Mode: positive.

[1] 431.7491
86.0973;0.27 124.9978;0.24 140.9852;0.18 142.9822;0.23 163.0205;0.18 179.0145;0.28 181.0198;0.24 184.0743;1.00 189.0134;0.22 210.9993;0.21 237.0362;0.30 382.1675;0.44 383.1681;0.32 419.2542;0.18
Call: By mass alone: 86.0973 C5H12N+. Eluted at 11.2 min.

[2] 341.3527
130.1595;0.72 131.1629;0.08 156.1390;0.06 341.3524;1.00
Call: Best ion formula, uncertain: C21H45N2O+. A better scan would help confirm this. (p = 0.74). Eluted at 11.5 min.
Peaks: 130.1595: C8H20N+ | 156.1390: C9H18NO+ | 341.3524: precursor
Ranked candidates for C21H44N2O [M+H]+: 13% 1-dodecyl-3-(2,2,3,3-tetramethylbutyl)urea, CCCCCCCCCCCCNC(=O)NCC(C)(C)C(C)(C)C | 4% 1-dodecyl-3-octylurea, CCCCCCCCCCCCNC(=O)NCCCCCCCC | 83% not listed

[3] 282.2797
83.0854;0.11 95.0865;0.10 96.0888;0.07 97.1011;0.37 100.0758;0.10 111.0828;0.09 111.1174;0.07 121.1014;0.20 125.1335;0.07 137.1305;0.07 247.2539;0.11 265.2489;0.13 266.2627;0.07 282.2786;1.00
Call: By mass alone: 125.1335 C9H17+, 111.1174 C8H15+, 97.1011 C7H13+, 95.0865 C7H11+, 83.0854 C6H11+. Eluted at 10.7 min.

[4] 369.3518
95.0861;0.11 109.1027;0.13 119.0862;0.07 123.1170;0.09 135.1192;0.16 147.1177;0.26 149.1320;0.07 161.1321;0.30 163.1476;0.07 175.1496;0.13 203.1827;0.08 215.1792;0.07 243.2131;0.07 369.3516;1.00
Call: The ion is C27H45+. A better scan would help confirm this. Eluted at 11.4 min.

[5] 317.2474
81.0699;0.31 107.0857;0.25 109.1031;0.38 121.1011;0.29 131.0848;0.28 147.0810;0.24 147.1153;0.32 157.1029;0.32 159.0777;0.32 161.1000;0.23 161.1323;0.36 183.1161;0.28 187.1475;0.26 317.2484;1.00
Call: The ion is C21H33O2+. Eluted at 11.1 min.

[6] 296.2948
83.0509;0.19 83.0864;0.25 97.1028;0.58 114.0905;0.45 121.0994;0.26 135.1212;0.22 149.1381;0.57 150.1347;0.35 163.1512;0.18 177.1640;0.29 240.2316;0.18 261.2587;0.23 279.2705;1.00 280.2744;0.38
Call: Losses from the precursor: NH3 to 279.2705, H2O + NH3 to 261.2587. By mass alone: 83.0864 C6H11+. Eluted at 10.7 min.

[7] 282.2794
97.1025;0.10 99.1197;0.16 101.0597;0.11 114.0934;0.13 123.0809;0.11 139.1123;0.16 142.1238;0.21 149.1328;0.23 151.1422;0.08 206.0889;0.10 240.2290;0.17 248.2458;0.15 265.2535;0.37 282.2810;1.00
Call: Likely formula C18H35NO ([M+H]+, ion C18H36NO+). Eluted at 10.9 min.

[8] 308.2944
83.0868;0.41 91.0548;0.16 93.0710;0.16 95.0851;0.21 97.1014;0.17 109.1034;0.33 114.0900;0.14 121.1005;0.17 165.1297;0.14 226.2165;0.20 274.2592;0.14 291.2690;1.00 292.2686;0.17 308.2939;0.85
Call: Losses from the precursor: NH3 to 291.2690. By mass alone: 97.1014 C7H13+, 93.0710 C7H9+, 91.0548 C7H7+. Eluted at 10.6 min.

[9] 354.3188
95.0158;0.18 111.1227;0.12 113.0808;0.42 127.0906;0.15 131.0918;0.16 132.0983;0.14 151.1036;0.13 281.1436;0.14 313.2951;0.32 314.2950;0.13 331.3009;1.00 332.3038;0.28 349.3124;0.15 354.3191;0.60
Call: No confident match or formula. Eluted at 11.3 min.

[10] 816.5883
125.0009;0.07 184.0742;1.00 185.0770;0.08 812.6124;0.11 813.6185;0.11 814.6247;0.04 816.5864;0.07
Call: Best ion formula, uncertain: C48H83NO7P+. Another ion of the same compound would help confirm this. (p = 0.60). Eluted at 10.7 min.
Peaks: 125.0009: C2H6O4P+ | 184.0742: C5H15NO4P+ | 816.5864: precursor

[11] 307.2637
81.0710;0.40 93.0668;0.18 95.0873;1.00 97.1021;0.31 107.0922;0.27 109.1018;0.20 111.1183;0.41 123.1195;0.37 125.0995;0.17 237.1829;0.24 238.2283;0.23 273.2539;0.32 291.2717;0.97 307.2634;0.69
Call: The ion is C20H35O2+. Some main peaks are unassigned, so the spectrum may be mixed. Eluted at 10.7 min.

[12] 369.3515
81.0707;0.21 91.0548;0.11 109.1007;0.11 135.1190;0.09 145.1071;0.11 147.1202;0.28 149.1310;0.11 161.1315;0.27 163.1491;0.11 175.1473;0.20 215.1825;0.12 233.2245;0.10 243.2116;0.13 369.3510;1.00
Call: By mass alone: 163.1491 C12H19+, 91.0548 C7H7+, 81.0707 C6H9+. Eluted at 11.3 min.

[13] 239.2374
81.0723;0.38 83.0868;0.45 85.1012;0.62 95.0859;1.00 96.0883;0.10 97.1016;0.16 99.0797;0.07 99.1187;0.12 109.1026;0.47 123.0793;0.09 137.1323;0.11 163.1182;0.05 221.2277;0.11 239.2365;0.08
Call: Likely formula C16H32O2 ([M+H-H2O]+, ion C16H31O+). A better scan would help confirm this. (p = 0.85). Eluted at 10.8 min.
Peaks: 83.0868: C6H11+ | 85.1012: C6H13+ | 95.0859: C7H11+ | 97.1016: C7H13+ | 109.1026: C8H13+ | 137.1323: C10H17+ | 221.2277: C16H29+ (loss of H2O) | 239.2365: precursor
Ranked candidates for C16H32O2 [M+H-H2O]+: 42% Palmitic acid, CCCCCCCCCCCCCCCC(=O)O | 3% 2,3-dimethyltetradecanoic acid, CCCCCCCCCCCC(C)C(C)C(=O)O | 55% not listed

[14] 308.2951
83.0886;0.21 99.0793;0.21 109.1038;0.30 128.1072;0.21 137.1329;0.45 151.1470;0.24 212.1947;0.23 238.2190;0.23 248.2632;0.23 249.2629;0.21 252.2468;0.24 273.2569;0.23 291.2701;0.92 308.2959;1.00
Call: Best ion formula, uncertain: C20H38NO+. Eluted at 10.7 min.

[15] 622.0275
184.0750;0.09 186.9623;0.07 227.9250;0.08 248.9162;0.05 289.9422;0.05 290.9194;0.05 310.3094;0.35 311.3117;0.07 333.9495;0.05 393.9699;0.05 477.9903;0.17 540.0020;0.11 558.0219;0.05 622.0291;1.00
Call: No annotation. Eluted at 11.3 min.

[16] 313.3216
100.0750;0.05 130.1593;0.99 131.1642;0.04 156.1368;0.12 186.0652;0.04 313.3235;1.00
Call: Best ion formula, uncertain: C19H41N2O+. A better scan would help confirm this. (p = 0.72). Eluted at 10.7 min.
Peaks: 130.1593: C8H20N+ | 313.3235: precursor

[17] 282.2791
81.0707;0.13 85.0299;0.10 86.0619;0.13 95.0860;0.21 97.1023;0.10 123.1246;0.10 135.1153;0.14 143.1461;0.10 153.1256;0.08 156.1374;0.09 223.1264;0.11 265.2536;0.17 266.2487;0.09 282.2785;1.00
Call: Losses from the precursor: NH3 to 265.2536. By mass alone: 97.1023 C7H13+, 95.0860 C7H11+, 81.0707 C6H9+. Eluted at 10.9 min.

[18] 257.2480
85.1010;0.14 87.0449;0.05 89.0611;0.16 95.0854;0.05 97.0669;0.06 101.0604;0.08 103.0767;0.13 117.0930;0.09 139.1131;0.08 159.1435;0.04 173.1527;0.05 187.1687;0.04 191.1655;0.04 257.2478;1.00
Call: The ion is C16H33O2+. Eluted at 10.9 min.

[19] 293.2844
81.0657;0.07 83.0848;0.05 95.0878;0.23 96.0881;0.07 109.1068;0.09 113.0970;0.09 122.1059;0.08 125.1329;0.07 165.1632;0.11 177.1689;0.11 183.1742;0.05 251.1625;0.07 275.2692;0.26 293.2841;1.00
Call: Best ion formula, uncertain: C20H37O+. Eluted at 11.1 min.

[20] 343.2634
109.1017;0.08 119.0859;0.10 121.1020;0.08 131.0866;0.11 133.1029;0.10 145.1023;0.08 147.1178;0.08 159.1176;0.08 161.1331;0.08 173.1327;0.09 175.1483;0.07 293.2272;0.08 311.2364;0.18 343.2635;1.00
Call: The ion is C23H35O2+. A better scan would help confirm this. (p = 0.93). Eluted at 11.4 min.
Peaks: 109.1017: C8H13+ | 119.0859: C9H11+ | 121.1020: C9H13+ | 131.0866: C10H11+ | 145.1023: C11H13+ | 147.1178: C11H15+ | 159.1176: C12H15+ | 161.1331: C12H17+ | 173.1327: C13H17+ | 175.1483: C13H19+ | 293.2272: C22H29+ (loss of CH6O2) | 343.2635: precursor

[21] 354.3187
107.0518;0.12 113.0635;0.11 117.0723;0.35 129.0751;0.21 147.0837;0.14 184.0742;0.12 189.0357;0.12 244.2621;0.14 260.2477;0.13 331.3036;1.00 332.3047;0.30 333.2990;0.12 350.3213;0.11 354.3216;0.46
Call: No annotation. Eluted at 11.0 min.

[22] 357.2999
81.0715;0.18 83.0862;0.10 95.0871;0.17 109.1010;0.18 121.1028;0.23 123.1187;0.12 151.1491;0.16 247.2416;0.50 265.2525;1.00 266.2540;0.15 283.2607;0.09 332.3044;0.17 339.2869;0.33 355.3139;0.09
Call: The ion is C21H41O4+. A better scan would help confirm this. Eluted at 10.5 min.

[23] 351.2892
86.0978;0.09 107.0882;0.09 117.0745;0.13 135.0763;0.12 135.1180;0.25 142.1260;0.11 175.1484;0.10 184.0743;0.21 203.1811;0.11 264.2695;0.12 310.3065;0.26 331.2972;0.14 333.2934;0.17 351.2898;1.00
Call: By mass alone: 135.1180 C10H15+. Eluted at 11.3 min.

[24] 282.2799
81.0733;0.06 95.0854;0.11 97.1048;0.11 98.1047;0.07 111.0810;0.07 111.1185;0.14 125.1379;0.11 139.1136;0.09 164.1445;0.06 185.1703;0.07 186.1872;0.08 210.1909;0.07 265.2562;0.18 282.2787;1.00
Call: By mass alone: 111.0810 C7H11O+, 95.0854 C7H11+. Eluted at 10.9 min.

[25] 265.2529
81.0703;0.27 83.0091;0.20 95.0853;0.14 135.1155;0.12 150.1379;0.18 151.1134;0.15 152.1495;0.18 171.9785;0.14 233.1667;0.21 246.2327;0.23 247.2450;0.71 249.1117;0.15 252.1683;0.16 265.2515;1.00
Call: By mass alone: 95.0853 C7H11+, 81.0703 C6H9+. Eluted at 10.5 min.

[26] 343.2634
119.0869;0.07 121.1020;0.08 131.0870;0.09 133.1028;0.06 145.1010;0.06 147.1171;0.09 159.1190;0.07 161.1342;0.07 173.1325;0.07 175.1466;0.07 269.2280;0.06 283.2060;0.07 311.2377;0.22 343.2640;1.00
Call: Best ion formula, uncertain: C23H35O2+. (p = 0.80). Eluted at 11.4 min.
Peaks: 119.0869: C9H11+ | 121.1020: C9H13+ | 131.0870: C10H11+ | 133.1028: C10H13+ | 145.1010: C11H13+ | 147.1171: C11H15+ | 161.1342: C12H17+ | 173.1325: C13H17+ | 269.2280: C20H29+ (loss of C3H6O2) | 283.2060: C20H27O+ (loss of C3H8O) | 311.2377: C22H31O+ (loss of CH4O) | 343.2640: precursor

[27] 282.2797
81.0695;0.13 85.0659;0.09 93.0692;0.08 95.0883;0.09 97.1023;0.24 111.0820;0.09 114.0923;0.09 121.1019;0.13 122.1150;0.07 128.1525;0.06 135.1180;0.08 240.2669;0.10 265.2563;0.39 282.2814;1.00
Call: The ion is C18H36NO+. Eluted at 10.8 min.

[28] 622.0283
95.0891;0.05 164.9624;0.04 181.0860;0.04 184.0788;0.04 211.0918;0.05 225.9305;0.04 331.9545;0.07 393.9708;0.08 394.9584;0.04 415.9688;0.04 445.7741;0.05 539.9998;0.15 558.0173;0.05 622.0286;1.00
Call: Losses from the precursor: CH2O2 + H2O to 558.0173. Eluted at 10.8 min.

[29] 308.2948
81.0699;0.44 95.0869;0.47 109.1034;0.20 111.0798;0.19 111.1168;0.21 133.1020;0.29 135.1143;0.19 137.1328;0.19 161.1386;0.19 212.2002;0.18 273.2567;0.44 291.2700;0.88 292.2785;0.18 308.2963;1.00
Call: A weak lead: FA 20:2 amide, C20H37NO, [M+H]+. (p = 0.61). Eluted at 10.7 min.
Peaks: 81.0699: C6H9+ | 95.0869: C7H11+ | 111.1168: C8H15+ | 133.1020: C10H13+ | 137.1328: C10H17+ | 291.2700: C20H35O+ (loss of NH3) | 308.2963: precursor

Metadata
Source: Mus musculus
Acquired on: maXis 4G
Study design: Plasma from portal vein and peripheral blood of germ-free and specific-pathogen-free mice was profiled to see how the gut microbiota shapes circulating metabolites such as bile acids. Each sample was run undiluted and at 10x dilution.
Extract: methanol
Dose: undiluted
Setting: specific-pathogen-free
Material: peripheral blood plasma
Title: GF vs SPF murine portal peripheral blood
Keywords: blood, mouse, bile acids, portal, peripheral, SPF
